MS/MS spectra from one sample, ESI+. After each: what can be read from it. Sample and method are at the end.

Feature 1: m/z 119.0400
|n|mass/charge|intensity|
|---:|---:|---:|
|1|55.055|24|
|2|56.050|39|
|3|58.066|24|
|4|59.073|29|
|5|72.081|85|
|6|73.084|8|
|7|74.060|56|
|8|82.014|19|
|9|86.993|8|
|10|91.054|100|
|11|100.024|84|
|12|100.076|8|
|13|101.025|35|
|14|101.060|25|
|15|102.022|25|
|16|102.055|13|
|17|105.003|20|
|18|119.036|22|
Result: Low-mass fragments fit 74.060 C3H8NO+, 58.066 C3H8N+, 56.050 C3H6N+, 55.055 C4H7+. Observed at 0.3 min.

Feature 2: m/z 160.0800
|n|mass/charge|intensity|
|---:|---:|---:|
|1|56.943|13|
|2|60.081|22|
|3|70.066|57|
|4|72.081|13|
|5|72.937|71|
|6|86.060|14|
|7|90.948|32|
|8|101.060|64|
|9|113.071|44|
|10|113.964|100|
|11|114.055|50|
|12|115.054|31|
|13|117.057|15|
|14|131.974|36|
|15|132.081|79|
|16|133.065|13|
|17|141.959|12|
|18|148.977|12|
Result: Low-mass fragments fit 86.060 C4H8NO+, 72.081 C4H10N+, 70.066 C4H8N+, 60.081 C3H10N+. Observed at 0.4 min.

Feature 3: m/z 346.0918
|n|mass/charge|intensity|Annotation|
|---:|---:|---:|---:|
|1|70.066|15|C4H8N+|
|2|72.081|11|C4H10N+|
|3|81.034|23|C5H5O+|
|4|84.081|26|C5H10N+|
|5|86.097|8|C5H12N+|
|6|89.042|4||
|7|100.076|9|C5H10NO+|
|8|112.076|3||
|9|116.071|7|C5H10NO2+|
|10|128.071|3||
|11|129.103|3||
|12|130.086|8|C6H12NO2+|
|13|136.062|100|C5H6N5+|
|14|151.087|8|C8H11N2O+|
|15|167.082|2||
|16|171.150|3||
|17|281.198|14||
|18|328.152|8||
Result: Tentatively COP(=O)(O)OCC1OC(n2cnc3c(N)ncnc32)CC1O or a related isomer (C11H16N5O6P, [M+H]+). Likely class: Purine nucleotides. (p = 0.51). Observed at 0.4 min.
Chance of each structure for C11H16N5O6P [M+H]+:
  COP(=O)(O)OCC1OC(n2cnc3c(N)ncnc32)CC1O 0.13
  COC1CC(n2cnc3c(N)ncnc32)OC1COP(=O)(O)O 0.13
  none of these 0.74

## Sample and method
Sample origin: Rattus norvegicus
Instrument: Q Exactive
Preparation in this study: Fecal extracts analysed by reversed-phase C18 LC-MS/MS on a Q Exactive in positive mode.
Treatment: control diet
Material: feces
Title: ONR Primary - Rat - fecal
MassIVE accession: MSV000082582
